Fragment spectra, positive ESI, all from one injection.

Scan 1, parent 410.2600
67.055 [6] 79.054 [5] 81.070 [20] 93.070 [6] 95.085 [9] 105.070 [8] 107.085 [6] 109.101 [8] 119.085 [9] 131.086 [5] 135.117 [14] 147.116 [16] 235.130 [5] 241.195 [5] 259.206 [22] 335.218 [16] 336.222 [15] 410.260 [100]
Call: Ion formula probably C21H38NaO6+. The selected precursor is its M+1 isotope peak. Confidence 0.58. RT 332 s.

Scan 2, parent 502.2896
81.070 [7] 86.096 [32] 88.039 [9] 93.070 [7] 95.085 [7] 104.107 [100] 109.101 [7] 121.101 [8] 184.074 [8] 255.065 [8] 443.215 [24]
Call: Likely formula C23H46NO7P ([M+Na]+, ion C23H46NNaO7P+). Likely class: Glycerophospholipids. Confidence 0.94. RT 339 s.
Fragment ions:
  81.070 C6H9+
  86.096 C5H12N+
  88.039 C3H6NO2+
  93.070 C7H9+
  95.085 C7H11+
  104.107 C5H14NO+
  109.101 C8H13+
  121.101 C9H13+
  443.215 C20H37NaO7P+ (C3H9N lost)

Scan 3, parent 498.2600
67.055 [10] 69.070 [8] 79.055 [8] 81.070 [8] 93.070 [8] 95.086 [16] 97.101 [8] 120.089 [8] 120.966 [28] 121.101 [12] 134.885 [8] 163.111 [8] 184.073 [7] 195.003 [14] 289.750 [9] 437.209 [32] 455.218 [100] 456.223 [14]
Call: Fragments with one fitting formula: 163.111 C11H15O+, 121.101 C9H13+, 97.101 C7H13+, 95.086 C7H11+, 93.070 C7H9+, 81.070 C6H9+, 79.055 C6H7+, 69.070 C5H9+, 67.055 C5H7+. No confident formula. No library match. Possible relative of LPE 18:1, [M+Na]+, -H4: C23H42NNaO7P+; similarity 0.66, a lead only. RT 343 s.

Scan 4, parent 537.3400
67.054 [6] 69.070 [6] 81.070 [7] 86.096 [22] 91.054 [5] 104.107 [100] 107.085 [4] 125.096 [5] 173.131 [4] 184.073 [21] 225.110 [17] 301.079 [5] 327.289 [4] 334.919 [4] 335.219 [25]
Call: Fragments with one fitting formula: 125.096 C8H13O+, 104.107 C5H14NO+, 86.096 C5H12N+, 81.070 C6H9+, 69.070 C5H9+, 67.054 C5H7+. Commonly read as 104.107 (choline), though other structures fit. No confident formula. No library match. RT 343 s.

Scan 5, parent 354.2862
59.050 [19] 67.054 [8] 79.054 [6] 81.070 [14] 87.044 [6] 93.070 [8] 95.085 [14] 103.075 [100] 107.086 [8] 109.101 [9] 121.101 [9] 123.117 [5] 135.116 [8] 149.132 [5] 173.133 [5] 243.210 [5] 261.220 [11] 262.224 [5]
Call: [M+NH4]+ of C17H36O6; best candidate, uncertain: CCCCOCCOCCOCOCCOCCOCCCC. Confidence 0.51. RT 345 s.
Fragment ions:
  59.050 C3H7O+
  67.054 C5H7+
  79.054 C6H7+
  81.070 C6H9+
  87.044 C4H7O2+
  93.070 C7H9+
  95.085 C7H11+
  103.075 C5H11O2+
  107.086 C8H11+
  109.101 C8H13+
  121.101 C9H13+
  123.117 C9H15+
  135.116 C10H15+
  149.132 C11H17+
  173.133 C13H17+ (C4H23NO6 lost)
Candidates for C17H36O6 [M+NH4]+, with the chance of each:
  CCCCOCCOCCOCOCCOCCOCCCC (0.51)
  CC(C)COCCOCCOCOCCOCCOCC(C)C (0.06)
  none of these (0.43)

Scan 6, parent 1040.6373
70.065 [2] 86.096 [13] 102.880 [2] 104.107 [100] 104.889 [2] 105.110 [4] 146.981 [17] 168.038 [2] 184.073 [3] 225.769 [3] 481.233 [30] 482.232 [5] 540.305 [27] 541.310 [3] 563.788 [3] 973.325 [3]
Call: Fragments with one fitting formula: 104.107 C5H14NO+, 86.096 C5H12N+. Commonly read as 104.107 (choline), though other structures fit. No confident formula. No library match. RT 345 s.

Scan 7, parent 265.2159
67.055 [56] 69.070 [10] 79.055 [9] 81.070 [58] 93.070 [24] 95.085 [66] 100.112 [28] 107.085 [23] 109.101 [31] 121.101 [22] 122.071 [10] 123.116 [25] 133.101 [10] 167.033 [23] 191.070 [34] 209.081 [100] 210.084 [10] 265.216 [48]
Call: Composition C17H29O2+; not identified further. Confidence 1.00. RT 347 s.
Fragment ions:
  67.055 C5H7+ (C12H22O2 lost)
  69.070 C5H9+ (C12H20O2 lost)
  79.055 C6H7+ (C11H22O2 lost)
  81.070 C6H9+ (C11H20O2 lost)
  93.070 C7H9+ (C10H20O2 lost)
  95.085 C7H11+ (C10H18O2 lost)
  107.085 C8H11+ (C9H18O2 lost)
  109.101 C8H13+ (C9H16O2 lost)
  121.101 C9H13+ (C8H16O2 lost)
  123.116 C9H15+ (C8H14O2 lost)
  133.101 C10H13+ (C7H16O2 lost)
  265.216 C17H29O2+ precursor
Candidates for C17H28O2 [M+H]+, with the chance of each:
  3,7,11-Trimethyl-2,6,10-dodecatrienyl acetate, CC(=O)OCC=C(C)CCC=C(C)CCC=C(C)C (0.07)
  beta-Caryophyllene alcohol acetate, CC(=O)OC12CCCC(C)(CCC3C1CC3(C)C)C2 (0.03)
  none of these (0.90)

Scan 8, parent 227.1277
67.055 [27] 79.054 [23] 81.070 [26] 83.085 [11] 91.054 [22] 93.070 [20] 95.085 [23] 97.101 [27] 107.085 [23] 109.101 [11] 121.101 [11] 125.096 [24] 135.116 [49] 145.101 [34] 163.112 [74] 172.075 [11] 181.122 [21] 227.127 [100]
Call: Likely formula C12H18O4 ([M+H]+, ion C12H19O4+). Confidence 0.87. RT 348 s.
Fragment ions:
  67.055 C5H7+ (C7H12O4 lost)
  79.054 C6H7+ (C6H12O4 lost)
  81.070 C6H9+ (C6H10O4 lost)
  83.085 C6H11+ (C6H8O4 lost)
  91.054 C7H7+ (C5H12O4 lost)
  93.070 C7H9+ (C5H10O4 lost)
  95.085 C7H11+ (C5H8O4 lost)
  97.101 C7H13+ (C5H6O4 lost)
  107.085 C8H11+ (C4H8O4 lost)
  109.101 C8H13+ (C4H6O4 lost)
  121.101 C9H13+ (C3H6O4 lost)
  125.096 C8H13O+ (C4H6O3 lost)
  135.116 C10H15+ (C2H4O4 lost)
  145.101 C11H13+ (CH6O4 lost)
  163.112 C11H15O+ (CH2O2 + H2O lost)
  181.122 C11H17O2+ (CH2O2 lost)
  227.127 C12H19O4+ precursor

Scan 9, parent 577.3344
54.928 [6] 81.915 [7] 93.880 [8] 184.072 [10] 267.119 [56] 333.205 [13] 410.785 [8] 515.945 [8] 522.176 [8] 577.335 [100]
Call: Ion formula probably C30H50NaO9+. Confidence 0.66. RT 348 s.
Fragment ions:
  184.072 C9H12O4+•
  267.119 C12H20NaO5+
  333.205 C20H29O4+
  577.335 C30H50NaO9+ precursor

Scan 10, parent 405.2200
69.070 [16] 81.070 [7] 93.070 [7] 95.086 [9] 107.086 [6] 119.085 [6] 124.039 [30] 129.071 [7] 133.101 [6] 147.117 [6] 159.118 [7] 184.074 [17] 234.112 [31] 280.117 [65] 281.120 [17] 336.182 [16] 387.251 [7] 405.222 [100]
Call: Fragments with one fitting formula: 147.117 C11H15+, 133.101 C10H13+, 124.039 C6H6NO2+, 119.085 C9H11+, 107.086 C8H11+, 95.086 C7H11+, 93.070 C7H9+, 81.070 C6H9+, 69.070 C5H9+. No confident formula. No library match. RT 350 s.

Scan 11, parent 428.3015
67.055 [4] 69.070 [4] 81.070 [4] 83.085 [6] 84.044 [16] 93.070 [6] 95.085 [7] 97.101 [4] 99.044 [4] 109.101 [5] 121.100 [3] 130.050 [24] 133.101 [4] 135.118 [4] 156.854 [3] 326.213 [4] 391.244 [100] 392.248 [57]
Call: Fragments with one fitting formula: 130.050 C5H8NO3+, 95.085 C7H11+, 93.070 C7H9+, 84.044 C4H6NO+, 83.085 C6H11+. Commonly read as 84.044 (glutamate or glutamine fragment), though other structures fit. No confident formula. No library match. RT 351 s.

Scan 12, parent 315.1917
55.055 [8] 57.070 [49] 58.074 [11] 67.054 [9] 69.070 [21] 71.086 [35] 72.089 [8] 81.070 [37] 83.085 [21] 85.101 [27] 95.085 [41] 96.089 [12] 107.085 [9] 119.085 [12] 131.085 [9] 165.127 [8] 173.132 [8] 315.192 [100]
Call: Ion formula probably C18H28NaO3+. Another ion of the same compound would help confirm this. Confidence 0.70. RT 354 s.
Fragment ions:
  55.055 C4H7+
  57.070 C4H9+
  67.054 C5H7+
  69.070 C5H9+
  71.086 C5H11+
  81.070 C6H9+
  83.085 C6H11+
  85.101 C6H13+
  95.085 C7H11+
  107.085 C8H11+
  119.085 C9H11+ (C9H17NaO3 lost)
  131.085 C10H11+ (C8H17NaO3 lost)
  165.127 C11H17O+ (C7H11NaO2 lost)
  173.132 C13H17+ (C5H11NaO3 lost)
  315.192 C18H28NaO3+ precursor

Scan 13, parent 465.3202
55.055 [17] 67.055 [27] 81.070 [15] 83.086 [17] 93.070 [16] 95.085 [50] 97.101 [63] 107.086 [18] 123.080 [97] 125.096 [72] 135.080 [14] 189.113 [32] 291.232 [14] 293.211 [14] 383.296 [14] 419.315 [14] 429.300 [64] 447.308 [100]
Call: Precursor loses 2 H2O to 429.300, CH2O2 to 419.315. Fragments with one fitting formula: 135.080 C9H11O+, 125.096 C8H13O+, 123.080 C8H11O+, 107.086 C8H11+, 97.101 C7H13+, 95.085 C7H11+, 93.070 C7H9+, 83.086 C6H11+, 81.070 C6H9+, 67.055 C5H7+, 55.055 C4H7+. No confident formula. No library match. RT 365 s.

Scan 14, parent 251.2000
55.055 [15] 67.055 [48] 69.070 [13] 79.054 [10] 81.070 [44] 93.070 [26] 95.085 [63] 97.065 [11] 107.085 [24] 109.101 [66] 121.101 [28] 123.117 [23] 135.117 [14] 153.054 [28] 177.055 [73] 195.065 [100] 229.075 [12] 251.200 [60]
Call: Composition C16H27O2+; not identified further. Confidence 1.00. RT 376 s.
Fragment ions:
  55.055 C4H7+ (C12H20O2 lost)
  67.055 C5H7+ (C11H20O2 lost)
  69.070 C5H9+ (C11H18O2 lost)
  79.054 C6H7+ (C10H20O2 lost)
  81.070 C6H9+ (C10H18O2 lost)
  93.070 C7H9+ (C9H18O2 lost)
  95.085 C7H11+ (C9H16O2 lost)
  97.065 C6H9O+ (C10H18O lost)
  107.085 C8H11+ (C8H16O2 lost)
  109.101 C8H13+ (C8H14O2 lost)
  121.101 C9H13+ (C7H14O2 lost)
  123.117 C9H15+ (C7H12O2 lost)
  135.117 C10H15+ (C6H12O2 lost)
  251.200 C16H27O2+ precursor

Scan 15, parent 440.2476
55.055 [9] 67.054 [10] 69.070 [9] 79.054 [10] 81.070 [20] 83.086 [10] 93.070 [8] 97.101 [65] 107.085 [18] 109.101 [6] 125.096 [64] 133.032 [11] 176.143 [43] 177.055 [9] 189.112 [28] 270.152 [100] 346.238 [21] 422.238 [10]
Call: Ion formula probably C23H38NO5S+. A better scan would help confirm this. Confidence 0.67. RT 376 s.
Fragment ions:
  55.055 C4H7+
  67.054 C5H7+
  69.070 C5H9+
  79.054 C6H7+
  81.070 C6H9+
  83.086 C6H11+
  93.070 C7H9+
  97.101 C7H13+
  107.085 C8H11+
  109.101 C8H13+
  125.096 C8H13O+
  133.032 C5H9O2S+
  176.143 C12H18N+
  177.055 C10H9O3+
  189.112 C9H17O4+
  270.152 C14H24NO2S+ (C9H14O3 lost)
  346.238 C21H32NO3+ (C2H6O2S lost)

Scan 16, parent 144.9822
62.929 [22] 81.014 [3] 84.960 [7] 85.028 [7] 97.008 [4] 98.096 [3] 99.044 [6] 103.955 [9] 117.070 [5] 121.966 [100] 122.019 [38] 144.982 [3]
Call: No confident formula. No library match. RT 377 s.

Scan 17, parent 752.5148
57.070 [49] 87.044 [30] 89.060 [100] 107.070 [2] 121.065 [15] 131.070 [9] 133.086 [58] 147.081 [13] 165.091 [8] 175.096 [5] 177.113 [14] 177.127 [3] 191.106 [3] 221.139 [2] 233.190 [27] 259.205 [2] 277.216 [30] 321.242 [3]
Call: Likely CC(C)(C)CC(C)(C)c1ccc(OCCOCCOCCOCCOCCOCCOCCOCCOCCOCCOCCOCCO)cc1 (C38H70O13, [M+NH4]+). Likely class: Benzene and substituted derivatives. Confidence 0.75. RT 386 s.
Fragment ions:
  57.070 C4H9+
  87.044 C4H7O2+
  89.060 C4H9O2+
  121.065 C8H9O+
  131.070 C6H11O3+
  133.086 C6H13O3+
  147.081 C10H11O+
  165.091 C10H13O2+
  175.096 C8H15O4+
  177.113 C8H17O4+
  233.190 C16H25O+
  277.216 C18H29O2+
Candidates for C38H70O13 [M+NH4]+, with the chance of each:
  CC(C)(C)CC(C)(C)c1ccc(OCCOCCOCCOCCOCCOCCOCCOCCOCCOCCOCCOCCO)cc1 (0.75)
  CCCCCCCCc1ccc(OCCOCCOCCOCCOCCOCCOCCOCCOCCOCCOCCOCCO)cc1 (0.04)
  none of these (0.21)

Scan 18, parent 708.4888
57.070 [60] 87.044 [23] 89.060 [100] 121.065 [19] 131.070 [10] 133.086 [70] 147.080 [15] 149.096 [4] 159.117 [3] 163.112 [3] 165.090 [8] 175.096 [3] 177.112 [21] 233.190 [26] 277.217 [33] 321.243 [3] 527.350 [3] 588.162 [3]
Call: Likely Octoxynol-11, CC(C)(C)CC(C)(C)c1ccc(OCCOCCOCCOCCOCCOCCOCCOCCOCCOCCOCCO)cc1 (C36H66O12, [M+NH4]+). Likely class: Benzene and substituted derivatives. Confidence 0.76. RT 387 s.
Fragment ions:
  57.070 C4H9+
  87.044 C4H7O2+
  89.060 C4H9O2+
  121.065 C8H9O+
  131.070 C6H11O3+
  133.086 C6H13O3+
  147.080 C10H11O+
  165.090 C10H13O2+
  177.112 C8H17O4+
  233.190 C16H25O+
  277.217 C18H29O2+
Candidates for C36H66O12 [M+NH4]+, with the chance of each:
  Octoxynol-11, CC(C)(C)CC(C)(C)c1ccc(OCCOCCOCCOCCOCCOCCOCCOCCOCCOCCOCCO)cc1 (0.76)
  CCCCCCCCc1ccc(OCCOCCOCCOCCOCCOCCOCCOCCOCCOCCOCCO)cc1 (0.03)
  none of these (0.21)

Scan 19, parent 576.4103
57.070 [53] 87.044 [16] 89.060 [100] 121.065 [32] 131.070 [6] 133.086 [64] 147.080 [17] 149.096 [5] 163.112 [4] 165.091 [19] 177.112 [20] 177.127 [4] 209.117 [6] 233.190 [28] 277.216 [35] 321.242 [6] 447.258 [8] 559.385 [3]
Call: [M+NH4]+ of C30H54O9; best candidate, uncertain: Anapoe-X-114, CC(C)(C)CC(C)(C)c1ccc(OCCOCCOCCOCCOCCOCCOCCOCCO)cc1. Confidence 0.54. RT 389 s.
Fragment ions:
  57.070 C4H9+
  87.044 C4H7O2+
  89.060 C4H9O2+
  121.065 C8H9O+
  131.070 C6H11O3+
  133.086 C6H13O3+
  147.080 C10H11O+
  149.096 C10H13O+
  163.112 C11H15O+
  165.091 C10H13O2+
  177.112 C8H17O4+
  209.117 C12H17O3+
  233.190 C16H25O+
  277.216 C18H29O2+
  447.258 C22H39O9+ (C8H19N lost)
Candidates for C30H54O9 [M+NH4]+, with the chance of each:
  Anapoe-X-114, CC(C)(C)CC(C)(C)c1ccc(OCCOCCOCCOCCOCCOCCOCCOCCO)cc1 (0.54)
  CCCCCCCCc1ccc(OCCOCCOCCOCCOCCOCCOCCOCCO)cc1 (0.11)
  none of these (0.35)

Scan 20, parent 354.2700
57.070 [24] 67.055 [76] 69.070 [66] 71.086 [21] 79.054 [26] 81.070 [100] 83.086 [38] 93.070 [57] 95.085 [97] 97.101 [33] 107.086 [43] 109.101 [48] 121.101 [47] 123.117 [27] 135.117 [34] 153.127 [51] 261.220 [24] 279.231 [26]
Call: Fragments with one fitting formula: 153.127 C10H17O+, 135.117 C10H15+, 123.117 C9H15+, 121.101 C9H13+, 109.101 C8H13+, 107.086 C8H11+, 97.101 C7H13+, 95.085 C7H11+, 93.070 C7H9+, 83.086 C6H11+, 81.070 C6H9+, 79.054 C6H7+, 71.086 C5H11+, 69.070 C5H9+, 67.055 C5H7+, 57.070 C4H9+. No confident formula. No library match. RT 390 s.

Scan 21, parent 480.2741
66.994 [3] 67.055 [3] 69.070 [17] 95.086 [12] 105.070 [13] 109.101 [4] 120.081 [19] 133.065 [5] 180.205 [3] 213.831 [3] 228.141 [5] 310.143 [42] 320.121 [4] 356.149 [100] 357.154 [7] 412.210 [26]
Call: Candidate ion formulas, none certain: C29H38NO5+ 0.85. Top candidate: [M+H]+ of C29H37NO5. If C29H38NO5+: fragments: 356.149 C20H22NO5+, 310.143 C19H20NO3+, 133.065 C9H9O+, 120.081 C8H10N+, 105.070 C8H9+, 95.086 C7H11+, 69.070 C5H9+. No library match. RT 393 s.

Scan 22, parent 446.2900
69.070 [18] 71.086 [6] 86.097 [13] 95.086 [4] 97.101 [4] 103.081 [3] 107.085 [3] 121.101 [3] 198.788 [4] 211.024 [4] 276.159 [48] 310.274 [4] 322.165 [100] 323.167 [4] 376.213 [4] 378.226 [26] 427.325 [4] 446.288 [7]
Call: Candidate ion formulas, none certain: C26H40NO5+ 0.85. If C26H40NO5+: fragment formulas: 378.226 C21H32NO5+, 376.213 C21H30NO5+, 322.165 C17H24NO5+, 276.159 C16H22NO3+, 86.097 C5H12N+, 71.086 C5H11+, 69.070 C5H9+. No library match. RT 396 s.

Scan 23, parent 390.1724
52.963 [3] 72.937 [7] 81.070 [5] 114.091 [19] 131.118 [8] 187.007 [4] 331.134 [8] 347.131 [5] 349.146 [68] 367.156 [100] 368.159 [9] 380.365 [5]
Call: Fragments with one fitting formula: 131.118 C6H15N2O+, 114.091 C6H12NO+. No confident formula. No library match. RT 397 s.

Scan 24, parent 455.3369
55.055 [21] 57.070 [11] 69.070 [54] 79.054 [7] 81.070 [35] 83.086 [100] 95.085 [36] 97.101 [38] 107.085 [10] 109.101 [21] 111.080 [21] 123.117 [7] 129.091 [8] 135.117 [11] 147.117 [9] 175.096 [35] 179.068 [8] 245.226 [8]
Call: Candidate ion formulas, none certain: C26H47O6+ 0.70. Top candidate: [M+H]+ of C26H46O6. If C26H47O6+: fragments: 245.226 C18H29+, 175.096 C8H15O4+, 147.117 C11H15+, 135.117 C10H15+, 129.091 C7H13O2+, 123.117 C9H15+, 111.080 C7H11O+, 109.101 C8H13+, 107.085 C8H11+, 97.101 C7H13+, 95.085 C7H11+, 83.086 C6H11+, 81.070 C6H9+, 79.054 C6H7+, 69.070 C5H9+, 57.070 C4H9+, 55.055 C4H7+. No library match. RT 398 s.

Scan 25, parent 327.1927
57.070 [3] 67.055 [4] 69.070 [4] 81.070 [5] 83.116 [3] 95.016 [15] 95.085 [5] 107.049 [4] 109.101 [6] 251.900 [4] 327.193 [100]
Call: Fragments with one fitting formula: 109.101 C8H13+, 107.049 C7H7O+, 95.085 C7H11+, 81.070 C6H9+, 69.070 C5H9+, 67.055 C5H7+, 57.070 C4H9+. No confident formula. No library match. RT 402 s.

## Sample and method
Source given for the study: C57BL/6N
Mass spectrometer: Q Exactive
This injection: extract: methanol-water (1:1); method: C18 reverse phase, positive mode, Q Exactive; time: surgery; material: control food; latitude and longitude as deposited: 42.06 N, 87.67 W
Project: ONR Primary - Stool
MassIVE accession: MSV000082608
